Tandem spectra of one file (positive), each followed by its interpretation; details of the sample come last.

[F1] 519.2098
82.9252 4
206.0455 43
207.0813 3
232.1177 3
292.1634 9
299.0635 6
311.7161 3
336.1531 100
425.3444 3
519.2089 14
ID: Tentative formulas, best first: C27H32N2NaO7+ (82% of fragment height). RT 1.9 min.

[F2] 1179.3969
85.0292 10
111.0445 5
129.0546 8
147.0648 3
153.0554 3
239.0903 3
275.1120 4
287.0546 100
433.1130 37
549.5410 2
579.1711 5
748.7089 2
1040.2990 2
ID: Small ions: 129.0546 C6H9O3+, 111.0445 C6H7O2+. RT 3.7 min.

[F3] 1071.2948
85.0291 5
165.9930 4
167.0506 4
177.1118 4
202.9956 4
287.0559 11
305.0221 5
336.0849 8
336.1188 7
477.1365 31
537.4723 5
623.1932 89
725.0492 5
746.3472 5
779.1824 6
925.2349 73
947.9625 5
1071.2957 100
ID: [M+Na]+ of C48H56O26; a weak lead is CC1OC(OCC2OC(Oc3c(-c4ccc(O)c(O)c4)oc4cc(OC5OC(C)C(O)C(O)C5O)cc(O)c4c3=O)C(OC3OC(C)C(OC(=O)C=Cc4ccc(O)cc4)C(O)C3O)C(O)C2O)C(O)C(O)C1O or something close to it. Likely class: Flavonoids. RT 4.0 min.
Peak formulas, by exact mass: 1071.2957 = C48H56NaO26+ (precursor); 925.2349 = C42H46NaO22+; 725.0492 = C28H21O23+; 477.1365 = C21H26NaO11+; 287.0559 = C15H11O6+; 177.1118 = C8H17O4+; 85.0291 = C4H5O2+
Candidates for C48H56O26 [M+Na]+, with the chance of each: CC1OC(OCC2OC(Oc3c(-c4ccc(O)c(O)c4)oc4cc(OC5OC(C)C(O)C(O)C5O)cc(O)c4c3=O)C(OC3OC(C)C(OC(=O)C=Cc4ccc(O)cc4)C(O)C3O)C(O)C2O)C(O)C(O)C1O (11%); CC1OC(OCC2OC(Oc3c(-c4ccc(O)c(O)c4)oc4c(OC5OC(C)C(O)C(O)C5O)ccc(O)c4c3=O)C(OC3OC(C)C(O)C(O)C3O)C(O)C2OC(=O)C=Cc2ccc(O)cc2)C(O)C(O)C1O (6%); CC1OC(OC2C(O)C(C)OC(OCC3OC(OC4C(C)OC(Oc5cc(O)c6c(=O)c(O)c(-c7ccc(O)c(O)c7)oc6c5)C(O)C4O)C(O)C(O)C3OC(=O)C=Cc3ccc(O)cc3)C2O)C(O)C(O)C1O (6%); CC1OC(OCC2OC(Oc3c(-c4ccc(O)c(O)c4)oc4cc(OC5OC(C)C(O)C(O)C5O)cc(O)c4c3=O)C(OC3OC(C)C(O)C(O)C3O)C(O)C2OC(=O)C=Cc2ccc(O)cc2)C(O)C(O)C1O (6%); CC1OC(OCC2OC(Oc3c(-c4ccc(O)c(O)c4)oc4c(OC5OC(C)C(O)C(O)C5O)ccc(O)c4c3=O)C(OC3OC(C)C(O)C(O)C3O)C(OC(=O)C=Cc3ccc(O)cc3)C2O)C(O)C(O)C1O (4%); something else (67%)

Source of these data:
Sample origin: Sesbania emerus
Mass spectrometer: Orbitrap Fusion
Study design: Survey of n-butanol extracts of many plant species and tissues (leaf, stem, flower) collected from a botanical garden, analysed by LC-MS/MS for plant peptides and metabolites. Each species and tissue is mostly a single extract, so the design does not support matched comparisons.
Setting: botanical garden, adult live plants
Title: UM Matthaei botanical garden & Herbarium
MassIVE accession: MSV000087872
